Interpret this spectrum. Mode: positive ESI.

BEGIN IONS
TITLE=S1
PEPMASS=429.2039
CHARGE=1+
69.070 16 C5H9+
81.070 5 C6H9+
97.065 3
111.117 10 C8H15+
121.101 8 C9H13+
139.112 19 C9H15O+
168.102 2
244.109 6
245.104 10
261.117 3
262.119 10 C15H18O4+•
263.110 11
327.175 2
365.190 54 C27H25O+ (CH2O2 + H2O lost)
382.214 8
383.201 100 C27H27O2+ (CH2O2 lost)
400.223 2
401.211 50 C27H29O3+ (CO lost)
410.210 5
411.198 18
424.232 3
END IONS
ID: Tentatively O=C(O)C1(c2ccc3c(c2)OCC(Cc2ccc(-c4ccccc4)cc2)C3O)CCCC1 or a related isomer (C28H28O4, [M+H]+). Estimated probability 0.58. Retention 259 s.
Ranked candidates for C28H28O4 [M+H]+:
- 0.29 O=C(O)C1(c2ccc3c(c2)OCC(Cc2ccc(-c4ccccc4)cc2)C3O)CCCC1
- 0.71 something else

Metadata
Sample origin: Pan troglodytes
Instrument: Q Exactive
Preparation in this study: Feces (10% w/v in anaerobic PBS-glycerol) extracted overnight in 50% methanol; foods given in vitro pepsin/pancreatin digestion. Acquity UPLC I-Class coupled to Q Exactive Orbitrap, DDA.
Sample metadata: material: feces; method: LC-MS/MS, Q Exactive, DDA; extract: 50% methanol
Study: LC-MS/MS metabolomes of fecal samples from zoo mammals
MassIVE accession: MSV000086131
